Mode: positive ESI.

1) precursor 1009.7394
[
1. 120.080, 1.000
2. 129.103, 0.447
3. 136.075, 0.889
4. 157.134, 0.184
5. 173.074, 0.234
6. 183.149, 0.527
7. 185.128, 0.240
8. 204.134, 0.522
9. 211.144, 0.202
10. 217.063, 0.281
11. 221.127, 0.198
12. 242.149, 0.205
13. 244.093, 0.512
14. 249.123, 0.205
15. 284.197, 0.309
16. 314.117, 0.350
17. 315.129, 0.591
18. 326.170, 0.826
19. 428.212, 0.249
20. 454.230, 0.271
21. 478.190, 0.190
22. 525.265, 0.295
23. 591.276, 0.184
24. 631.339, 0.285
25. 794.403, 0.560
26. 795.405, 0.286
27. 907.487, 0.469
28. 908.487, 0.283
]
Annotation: Low-mass fragments fit 157.134 C8H17N2O+. Retention 7.4 min.

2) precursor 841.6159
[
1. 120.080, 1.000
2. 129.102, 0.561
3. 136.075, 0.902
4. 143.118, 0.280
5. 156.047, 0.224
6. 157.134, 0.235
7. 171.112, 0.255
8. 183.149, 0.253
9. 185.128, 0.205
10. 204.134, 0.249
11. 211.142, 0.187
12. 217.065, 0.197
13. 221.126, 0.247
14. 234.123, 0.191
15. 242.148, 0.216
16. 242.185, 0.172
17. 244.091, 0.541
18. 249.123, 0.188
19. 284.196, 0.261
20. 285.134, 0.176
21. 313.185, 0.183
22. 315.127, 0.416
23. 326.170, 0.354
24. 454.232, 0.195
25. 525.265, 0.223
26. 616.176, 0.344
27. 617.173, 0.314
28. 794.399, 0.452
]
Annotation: Low-mass fragments fit 157.134 C8H17N2O+. Retention 7.5 min.

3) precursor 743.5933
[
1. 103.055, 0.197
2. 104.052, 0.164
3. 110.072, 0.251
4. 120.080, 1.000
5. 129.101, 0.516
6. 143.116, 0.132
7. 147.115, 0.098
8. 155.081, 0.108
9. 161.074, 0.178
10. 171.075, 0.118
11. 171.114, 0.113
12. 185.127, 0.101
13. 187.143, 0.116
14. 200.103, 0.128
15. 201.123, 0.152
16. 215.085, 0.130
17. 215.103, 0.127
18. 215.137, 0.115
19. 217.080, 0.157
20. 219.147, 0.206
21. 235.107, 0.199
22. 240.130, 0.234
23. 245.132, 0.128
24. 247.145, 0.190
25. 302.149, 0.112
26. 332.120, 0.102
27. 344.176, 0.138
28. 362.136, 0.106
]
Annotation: Low-mass fragments fit 103.055 C8H7+. Retention 7.7 min.

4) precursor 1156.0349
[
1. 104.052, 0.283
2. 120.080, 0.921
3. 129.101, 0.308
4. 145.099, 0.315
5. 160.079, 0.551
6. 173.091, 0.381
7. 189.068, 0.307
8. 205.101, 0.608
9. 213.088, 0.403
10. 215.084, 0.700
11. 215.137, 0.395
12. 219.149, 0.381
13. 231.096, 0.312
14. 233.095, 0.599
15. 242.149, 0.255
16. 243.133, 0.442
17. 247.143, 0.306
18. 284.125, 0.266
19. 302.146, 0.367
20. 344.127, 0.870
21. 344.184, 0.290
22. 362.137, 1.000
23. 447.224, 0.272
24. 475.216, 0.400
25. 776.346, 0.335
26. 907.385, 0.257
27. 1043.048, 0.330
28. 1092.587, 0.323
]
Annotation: No annotation. Retention 7.7 min.

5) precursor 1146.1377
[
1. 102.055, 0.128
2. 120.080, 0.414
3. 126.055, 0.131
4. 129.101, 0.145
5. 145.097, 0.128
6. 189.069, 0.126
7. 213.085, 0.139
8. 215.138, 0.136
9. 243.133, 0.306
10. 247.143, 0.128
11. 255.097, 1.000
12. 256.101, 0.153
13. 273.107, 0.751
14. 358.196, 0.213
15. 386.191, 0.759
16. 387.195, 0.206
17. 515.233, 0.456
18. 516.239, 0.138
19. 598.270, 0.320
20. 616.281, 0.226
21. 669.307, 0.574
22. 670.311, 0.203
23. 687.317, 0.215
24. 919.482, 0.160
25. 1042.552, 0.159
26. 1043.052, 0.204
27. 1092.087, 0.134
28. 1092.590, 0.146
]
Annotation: Low-mass fragments fit 102.055 C4H8NO2+. Retention 7.8 min.

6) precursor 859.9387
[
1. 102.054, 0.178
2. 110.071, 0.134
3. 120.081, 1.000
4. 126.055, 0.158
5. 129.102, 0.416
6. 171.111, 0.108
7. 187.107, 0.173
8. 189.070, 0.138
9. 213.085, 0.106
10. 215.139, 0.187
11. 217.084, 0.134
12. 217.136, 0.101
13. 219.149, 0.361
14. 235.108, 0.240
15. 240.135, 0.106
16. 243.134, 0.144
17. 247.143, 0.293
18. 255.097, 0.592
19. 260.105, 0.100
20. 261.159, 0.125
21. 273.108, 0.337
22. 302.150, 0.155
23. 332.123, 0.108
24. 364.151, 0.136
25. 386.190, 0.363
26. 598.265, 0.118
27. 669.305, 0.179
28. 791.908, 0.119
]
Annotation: Low-mass fragments fit 102.054 C4H8NO2+. Retention 7.8 min.

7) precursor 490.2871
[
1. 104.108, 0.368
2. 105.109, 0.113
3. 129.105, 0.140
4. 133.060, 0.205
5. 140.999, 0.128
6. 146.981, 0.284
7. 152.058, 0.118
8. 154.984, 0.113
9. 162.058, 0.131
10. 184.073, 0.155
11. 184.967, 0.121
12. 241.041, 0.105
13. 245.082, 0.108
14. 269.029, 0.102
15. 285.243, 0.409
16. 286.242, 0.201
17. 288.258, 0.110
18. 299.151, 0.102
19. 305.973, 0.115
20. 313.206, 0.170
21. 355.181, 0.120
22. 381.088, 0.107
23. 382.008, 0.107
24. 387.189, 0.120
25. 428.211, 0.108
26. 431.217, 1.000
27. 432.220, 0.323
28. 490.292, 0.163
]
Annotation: Probably LPC 14:0, C22H46NO7P, as [M+Na]+. Retention 7.9 min.
Assigned peaks: 490.292 C22H46NNaO7P+ (precursor); 431.217 C19H37NaO7P+ (C3H9N lost); 387.189 C17H33NaO6P+ (C5H13NO lost); 146.981 C2H5NaO4P+; 104.108 C5H14NO+

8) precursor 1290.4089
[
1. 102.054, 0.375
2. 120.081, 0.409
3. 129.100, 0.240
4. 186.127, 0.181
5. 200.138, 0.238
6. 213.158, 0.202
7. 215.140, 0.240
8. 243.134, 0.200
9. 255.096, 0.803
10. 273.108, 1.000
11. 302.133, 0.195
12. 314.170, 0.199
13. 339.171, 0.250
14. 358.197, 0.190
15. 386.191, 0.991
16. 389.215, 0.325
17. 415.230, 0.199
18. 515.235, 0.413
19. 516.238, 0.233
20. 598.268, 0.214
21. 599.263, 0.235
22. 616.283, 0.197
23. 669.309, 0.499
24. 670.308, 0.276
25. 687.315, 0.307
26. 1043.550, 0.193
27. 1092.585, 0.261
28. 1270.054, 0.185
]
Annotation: Low-mass fragments fit 102.054 C4H8NO2+. Retention 8.0 min.

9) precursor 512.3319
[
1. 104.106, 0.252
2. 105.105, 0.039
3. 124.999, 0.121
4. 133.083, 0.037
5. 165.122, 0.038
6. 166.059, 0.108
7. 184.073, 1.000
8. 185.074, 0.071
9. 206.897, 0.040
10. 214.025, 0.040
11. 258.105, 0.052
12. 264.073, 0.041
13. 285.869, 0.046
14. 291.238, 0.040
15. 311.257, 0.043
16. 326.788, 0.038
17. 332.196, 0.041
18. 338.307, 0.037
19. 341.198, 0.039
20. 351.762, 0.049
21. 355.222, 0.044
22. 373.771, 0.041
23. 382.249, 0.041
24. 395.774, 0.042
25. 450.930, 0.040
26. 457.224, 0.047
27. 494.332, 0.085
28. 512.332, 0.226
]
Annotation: Ion C24H51NO8P+, likely [M+H]+ of C24H50NO8P; structure open. Likely class: Glycerophospholipids. Retention 8.1 min.
Assigned peaks: 512.332 C24H51NO8P+ (precursor); 382.249 C21H37NO3P+ (C3H14O5 lost); 355.222 C16H36O6P+ (C8H15NO2 lost); 311.257 C19H35O3+; 214.025 C8H9NO4P+; 184.073 C5H15NO4P+; 124.999 C2H6O4P+; 104.106 C5H14NO+

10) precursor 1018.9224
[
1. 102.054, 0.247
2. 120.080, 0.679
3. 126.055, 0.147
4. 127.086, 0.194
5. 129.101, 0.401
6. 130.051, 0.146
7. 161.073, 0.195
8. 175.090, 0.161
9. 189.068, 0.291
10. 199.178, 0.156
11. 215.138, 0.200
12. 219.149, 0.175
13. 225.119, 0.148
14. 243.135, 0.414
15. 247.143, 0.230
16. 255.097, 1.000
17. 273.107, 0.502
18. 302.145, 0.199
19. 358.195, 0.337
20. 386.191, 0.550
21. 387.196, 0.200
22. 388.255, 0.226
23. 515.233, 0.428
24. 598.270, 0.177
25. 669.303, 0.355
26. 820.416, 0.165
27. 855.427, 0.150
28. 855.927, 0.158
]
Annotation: Low-mass fragments fit 102.054 C4H8NO2+. Retention 8.1 min.

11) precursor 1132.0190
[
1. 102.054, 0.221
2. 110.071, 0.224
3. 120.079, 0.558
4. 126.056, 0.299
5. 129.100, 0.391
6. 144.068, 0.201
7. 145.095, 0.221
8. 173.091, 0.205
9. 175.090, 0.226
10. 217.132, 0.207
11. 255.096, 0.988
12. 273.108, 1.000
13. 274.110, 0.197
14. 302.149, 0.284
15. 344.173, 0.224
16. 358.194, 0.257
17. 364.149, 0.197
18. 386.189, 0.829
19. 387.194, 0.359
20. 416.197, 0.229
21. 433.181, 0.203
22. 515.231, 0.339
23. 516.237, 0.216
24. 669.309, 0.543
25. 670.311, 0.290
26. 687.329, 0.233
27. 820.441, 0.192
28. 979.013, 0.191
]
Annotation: Low-mass fragments fit 145.095 C6H13N2O2+, 102.054 C4H8NO2+. Retention 8.1 min.

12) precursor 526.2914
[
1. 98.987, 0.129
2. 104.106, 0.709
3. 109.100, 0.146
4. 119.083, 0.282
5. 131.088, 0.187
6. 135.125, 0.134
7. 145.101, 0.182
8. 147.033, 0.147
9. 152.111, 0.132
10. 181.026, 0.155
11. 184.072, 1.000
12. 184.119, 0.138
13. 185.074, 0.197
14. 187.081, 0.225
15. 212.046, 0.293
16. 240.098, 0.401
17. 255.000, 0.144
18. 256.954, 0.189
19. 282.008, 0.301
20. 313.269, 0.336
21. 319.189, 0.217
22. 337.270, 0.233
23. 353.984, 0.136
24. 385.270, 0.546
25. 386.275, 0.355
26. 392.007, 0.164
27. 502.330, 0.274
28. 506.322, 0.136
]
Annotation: Tentative composition C27H45NO7P+. A better scan would help confirm this. Retention 8.5 min.

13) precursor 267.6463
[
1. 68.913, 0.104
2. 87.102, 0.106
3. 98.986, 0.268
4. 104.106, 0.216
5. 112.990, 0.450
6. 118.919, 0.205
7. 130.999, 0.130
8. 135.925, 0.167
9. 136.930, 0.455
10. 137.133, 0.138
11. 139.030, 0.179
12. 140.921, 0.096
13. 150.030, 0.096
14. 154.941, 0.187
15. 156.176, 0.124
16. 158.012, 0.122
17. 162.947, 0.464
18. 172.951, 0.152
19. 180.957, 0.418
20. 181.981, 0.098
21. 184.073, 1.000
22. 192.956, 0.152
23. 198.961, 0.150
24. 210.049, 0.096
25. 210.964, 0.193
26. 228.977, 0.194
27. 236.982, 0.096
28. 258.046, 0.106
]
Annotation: Reads as inorganic or metal-containing ion. A better scan would help confirm this. Retention 8.7 min.

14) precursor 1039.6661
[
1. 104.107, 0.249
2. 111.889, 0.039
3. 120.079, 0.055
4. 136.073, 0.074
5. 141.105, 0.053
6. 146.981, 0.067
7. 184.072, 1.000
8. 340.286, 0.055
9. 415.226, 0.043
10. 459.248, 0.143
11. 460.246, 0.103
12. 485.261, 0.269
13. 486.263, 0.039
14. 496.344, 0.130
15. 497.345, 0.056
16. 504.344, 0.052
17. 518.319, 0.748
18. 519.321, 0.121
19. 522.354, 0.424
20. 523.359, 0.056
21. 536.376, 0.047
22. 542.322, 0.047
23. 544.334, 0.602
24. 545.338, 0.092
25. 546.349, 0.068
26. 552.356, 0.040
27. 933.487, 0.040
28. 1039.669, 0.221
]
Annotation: A weak lead: LPC 18:2, C26H50NO7P, [2M+H]+. Another ion of the same compound would help confirm this. Retention 8.8 min.
Assigned peaks: 1039.669 C52H101N2O14P2+ (precursor); 184.072 C5H15NO4P+; 104.107 C5H14NO+

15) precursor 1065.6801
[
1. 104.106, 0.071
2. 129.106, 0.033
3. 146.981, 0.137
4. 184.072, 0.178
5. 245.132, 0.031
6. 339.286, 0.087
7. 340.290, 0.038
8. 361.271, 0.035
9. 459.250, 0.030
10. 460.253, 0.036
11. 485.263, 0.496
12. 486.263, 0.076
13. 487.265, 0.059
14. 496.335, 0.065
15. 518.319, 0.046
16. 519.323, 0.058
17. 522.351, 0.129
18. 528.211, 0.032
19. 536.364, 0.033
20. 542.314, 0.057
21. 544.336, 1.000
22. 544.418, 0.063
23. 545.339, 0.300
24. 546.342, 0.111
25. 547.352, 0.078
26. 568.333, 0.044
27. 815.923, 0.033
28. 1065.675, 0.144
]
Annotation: The ion is C52H104N2NaO14P2+. Some main peaks are unassigned, so the spectrum may be mixed. Retention 8.8 min.

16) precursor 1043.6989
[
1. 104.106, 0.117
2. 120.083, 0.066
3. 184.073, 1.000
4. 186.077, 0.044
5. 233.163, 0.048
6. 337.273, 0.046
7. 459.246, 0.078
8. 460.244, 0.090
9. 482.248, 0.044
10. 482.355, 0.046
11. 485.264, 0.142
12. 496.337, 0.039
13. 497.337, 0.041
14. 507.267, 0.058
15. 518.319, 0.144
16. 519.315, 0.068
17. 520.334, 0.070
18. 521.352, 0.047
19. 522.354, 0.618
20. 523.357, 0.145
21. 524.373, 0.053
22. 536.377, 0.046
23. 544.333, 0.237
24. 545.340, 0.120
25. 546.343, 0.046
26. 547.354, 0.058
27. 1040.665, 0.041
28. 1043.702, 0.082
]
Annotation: A weak lead: PE O-21:1, C26H52NO7P, [2M+H]+. Another ion of the same compound would help confirm this. Retention 8.8 min.
Assigned peaks: 1043.702 C52H105N2O14P2+ (precursor); 233.163 C14H21N2O+; 184.073 C5H15NO4P+; 104.106 C5H14NO+

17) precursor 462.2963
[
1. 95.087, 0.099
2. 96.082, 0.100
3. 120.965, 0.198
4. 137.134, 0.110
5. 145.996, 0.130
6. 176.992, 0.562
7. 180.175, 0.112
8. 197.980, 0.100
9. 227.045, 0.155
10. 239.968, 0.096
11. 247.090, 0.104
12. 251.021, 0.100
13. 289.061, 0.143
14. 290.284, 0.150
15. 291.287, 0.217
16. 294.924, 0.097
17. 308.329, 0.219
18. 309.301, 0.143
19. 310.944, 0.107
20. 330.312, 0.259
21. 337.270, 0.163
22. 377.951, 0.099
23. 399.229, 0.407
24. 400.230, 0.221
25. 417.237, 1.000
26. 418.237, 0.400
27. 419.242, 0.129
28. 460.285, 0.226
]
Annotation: Tentative composition C23H45NO6P+. A better scan would help confirm this. Retention 8.8 min.
Assigned peaks: 418.237 C20H37NO6P+ (C3H8 lost); 417.237 C21H38O6P+ (C2H7N lost); 399.229 C21H36O5P+ (C2H9NO lost); 337.270 C21H37O3+ (C2H8NO3P lost); 308.329 C21H42N+ (C2H3O6P lost); 290.284 C20H36N+ (C3H9O6P lost); 227.045 C10H12O4P+; 180.175 C12H22N+; 96.082 C6H10N+

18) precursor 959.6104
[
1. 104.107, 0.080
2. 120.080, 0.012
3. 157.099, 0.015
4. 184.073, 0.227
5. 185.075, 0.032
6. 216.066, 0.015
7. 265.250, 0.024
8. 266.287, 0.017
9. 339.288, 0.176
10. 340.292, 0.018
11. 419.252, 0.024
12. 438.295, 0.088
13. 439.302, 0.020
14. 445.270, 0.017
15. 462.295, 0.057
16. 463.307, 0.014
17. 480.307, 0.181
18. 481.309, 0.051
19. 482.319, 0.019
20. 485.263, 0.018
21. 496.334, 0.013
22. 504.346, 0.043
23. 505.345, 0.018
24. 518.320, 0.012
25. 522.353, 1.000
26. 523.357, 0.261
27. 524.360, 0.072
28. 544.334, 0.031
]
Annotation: Tentative composition C46H93N2O14P2+. Some main peaks are unassigned, so the spectrum may be mixed. Retention 8.9 min.

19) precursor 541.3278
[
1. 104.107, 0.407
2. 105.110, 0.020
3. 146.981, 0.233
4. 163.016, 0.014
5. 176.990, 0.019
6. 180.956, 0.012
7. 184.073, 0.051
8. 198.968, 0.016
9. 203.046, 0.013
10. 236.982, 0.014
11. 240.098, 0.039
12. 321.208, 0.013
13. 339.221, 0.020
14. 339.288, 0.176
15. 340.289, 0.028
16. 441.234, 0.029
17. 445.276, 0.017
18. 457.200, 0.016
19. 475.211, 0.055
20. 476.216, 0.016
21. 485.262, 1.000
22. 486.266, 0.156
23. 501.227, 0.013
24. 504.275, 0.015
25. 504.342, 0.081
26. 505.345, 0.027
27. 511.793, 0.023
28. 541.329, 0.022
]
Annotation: Mass differences fit C4H8 to 485.262. Low-mass fragments fit 104.107 C5H14NO+. Possible markers: 104.107 (choline). Retention 8.9 min.

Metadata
Sample origin: Homo sapiens
Instrument: maXis
Run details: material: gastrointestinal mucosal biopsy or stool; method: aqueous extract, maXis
Study: Human dataset
